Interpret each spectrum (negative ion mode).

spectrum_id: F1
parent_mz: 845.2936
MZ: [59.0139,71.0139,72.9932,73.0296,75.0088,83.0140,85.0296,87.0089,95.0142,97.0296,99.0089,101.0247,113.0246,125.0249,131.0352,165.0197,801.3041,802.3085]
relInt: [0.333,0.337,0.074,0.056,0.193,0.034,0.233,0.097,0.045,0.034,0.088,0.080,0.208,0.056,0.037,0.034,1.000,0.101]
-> Losses from the precursor: CO2 to 801.3041. Small ions: 85.0296 C4H5O2-, 71.0139 C3H3O2-, 59.0139 C2H3O2-. No formula scored well. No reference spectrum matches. Collision energy 27.5.

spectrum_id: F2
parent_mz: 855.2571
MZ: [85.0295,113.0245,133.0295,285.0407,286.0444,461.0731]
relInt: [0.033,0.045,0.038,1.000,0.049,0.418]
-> Best ion formula, uncertain: C38H47O22-. Collision energy 27.5.

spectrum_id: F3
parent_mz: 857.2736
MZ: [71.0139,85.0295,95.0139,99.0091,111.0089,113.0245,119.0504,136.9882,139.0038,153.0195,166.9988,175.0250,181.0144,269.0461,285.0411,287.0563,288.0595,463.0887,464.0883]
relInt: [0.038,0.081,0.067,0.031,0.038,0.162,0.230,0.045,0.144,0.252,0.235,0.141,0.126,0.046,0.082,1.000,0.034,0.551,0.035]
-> Small ions: 113.0245 C5H5O3-, 95.0139 C5H3O2-, 85.0295 C4H5O2-. No formula scored well. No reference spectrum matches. Collision energy 27.5.

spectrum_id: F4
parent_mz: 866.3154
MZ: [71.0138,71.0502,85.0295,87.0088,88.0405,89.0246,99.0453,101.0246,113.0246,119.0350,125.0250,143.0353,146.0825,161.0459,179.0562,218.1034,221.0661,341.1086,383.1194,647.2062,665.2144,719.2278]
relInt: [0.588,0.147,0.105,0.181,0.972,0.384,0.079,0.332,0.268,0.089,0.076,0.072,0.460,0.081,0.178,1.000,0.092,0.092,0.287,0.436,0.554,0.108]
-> Best ion formula, uncertain: C33H56NO25-. Collision energy 27.5.

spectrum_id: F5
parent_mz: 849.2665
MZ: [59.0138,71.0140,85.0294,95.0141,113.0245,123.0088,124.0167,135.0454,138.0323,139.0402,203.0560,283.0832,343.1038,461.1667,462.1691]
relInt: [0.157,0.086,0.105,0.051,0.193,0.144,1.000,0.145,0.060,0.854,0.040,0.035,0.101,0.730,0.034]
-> Best ion formula, uncertain: C36H49O23-. Collision energy 27.5.

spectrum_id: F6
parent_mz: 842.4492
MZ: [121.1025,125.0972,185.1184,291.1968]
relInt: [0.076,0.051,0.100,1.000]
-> Small ions: 125.0972 C8H13O-, 121.1025 C9H13-. No formula scored well. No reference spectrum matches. Collision energy 27.5.

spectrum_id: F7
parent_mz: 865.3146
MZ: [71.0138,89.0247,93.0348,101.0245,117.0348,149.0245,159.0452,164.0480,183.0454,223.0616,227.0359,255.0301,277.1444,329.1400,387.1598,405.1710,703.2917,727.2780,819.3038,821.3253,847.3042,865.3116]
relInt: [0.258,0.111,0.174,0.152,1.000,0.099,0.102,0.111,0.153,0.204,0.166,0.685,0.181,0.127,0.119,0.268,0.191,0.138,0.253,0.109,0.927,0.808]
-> Losses from the precursor: H2O to 847.3042, CO2 to 821.3253. Small ions: 101.0245 C4H5O3-, 93.0348 C6H5O-, 71.0138 C3H3O2-. No formula scored well. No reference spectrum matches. Collision energy 27.5.

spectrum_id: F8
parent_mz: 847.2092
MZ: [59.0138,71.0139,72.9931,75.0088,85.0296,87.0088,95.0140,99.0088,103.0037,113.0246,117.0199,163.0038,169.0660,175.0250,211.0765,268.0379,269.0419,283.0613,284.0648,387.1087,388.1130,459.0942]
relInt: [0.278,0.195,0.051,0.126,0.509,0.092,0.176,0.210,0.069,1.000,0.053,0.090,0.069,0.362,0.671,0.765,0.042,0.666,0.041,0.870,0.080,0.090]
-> Best ion formula, uncertain: C42H39O19-. Collision energy 27.5.

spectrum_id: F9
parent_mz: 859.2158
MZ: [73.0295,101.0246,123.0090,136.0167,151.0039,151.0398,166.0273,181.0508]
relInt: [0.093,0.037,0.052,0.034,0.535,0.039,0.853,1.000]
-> Best ion formula, uncertain: C36H43O24-. Collision energy 27.5.

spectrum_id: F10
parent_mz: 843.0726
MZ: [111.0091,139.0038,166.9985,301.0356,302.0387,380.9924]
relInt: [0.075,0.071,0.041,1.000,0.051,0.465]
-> Best ion formula, uncertain: C36H27O22S-. Collision energy 27.5.

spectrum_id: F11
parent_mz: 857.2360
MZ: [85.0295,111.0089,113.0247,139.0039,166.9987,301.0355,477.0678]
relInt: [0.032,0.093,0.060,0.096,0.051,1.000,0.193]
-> Ion C37H45O23-, likely [M-H]- of C37H46O23; structure open. Class: Flavonoids. Collision energy 27.5.

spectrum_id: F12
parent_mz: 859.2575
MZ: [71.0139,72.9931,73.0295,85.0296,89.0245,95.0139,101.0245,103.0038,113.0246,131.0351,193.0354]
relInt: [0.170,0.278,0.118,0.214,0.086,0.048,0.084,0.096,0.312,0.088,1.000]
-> Small ions: 113.0246 C5H5O3-, 85.0296 C4H5O2-, 72.9931 C2HO3-. No formula scored well. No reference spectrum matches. Collision energy 27.5.

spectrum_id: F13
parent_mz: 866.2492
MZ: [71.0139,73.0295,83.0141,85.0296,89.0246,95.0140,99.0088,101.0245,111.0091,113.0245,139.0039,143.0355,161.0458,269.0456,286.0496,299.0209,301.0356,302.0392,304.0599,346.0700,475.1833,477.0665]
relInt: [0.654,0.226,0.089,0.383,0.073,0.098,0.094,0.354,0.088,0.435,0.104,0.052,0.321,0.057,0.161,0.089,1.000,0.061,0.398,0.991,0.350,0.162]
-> Small ions: 113.0245 C5H5O3-, 85.0296 C4H5O2-, 71.0139 C3H3O2-. No formula scored well. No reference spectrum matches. Collision energy 27.5.

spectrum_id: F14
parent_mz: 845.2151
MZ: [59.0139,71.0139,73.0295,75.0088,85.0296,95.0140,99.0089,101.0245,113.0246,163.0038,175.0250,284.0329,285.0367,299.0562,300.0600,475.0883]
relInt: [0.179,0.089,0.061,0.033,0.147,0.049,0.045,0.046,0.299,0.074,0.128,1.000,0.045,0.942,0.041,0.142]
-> Ion C39H41O21-, likely [M-H]- of C39H42O21; structure open. Class: Flavonoids. Collision energy 27.5.

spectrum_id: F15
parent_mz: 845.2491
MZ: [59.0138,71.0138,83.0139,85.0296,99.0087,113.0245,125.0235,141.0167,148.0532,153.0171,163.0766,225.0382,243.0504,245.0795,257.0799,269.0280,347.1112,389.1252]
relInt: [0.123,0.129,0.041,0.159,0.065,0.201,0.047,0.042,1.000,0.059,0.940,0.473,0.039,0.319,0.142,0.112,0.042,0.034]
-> Small ions: 113.0245 C5H5O3-, 85.0296 C4H5O2-, 71.0138 C3H3O2-. No formula scored well. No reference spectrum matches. Collision energy 27.5.

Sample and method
Study organism: Scutellaria barbata
Mass spectrometer: Q Exactive
Title: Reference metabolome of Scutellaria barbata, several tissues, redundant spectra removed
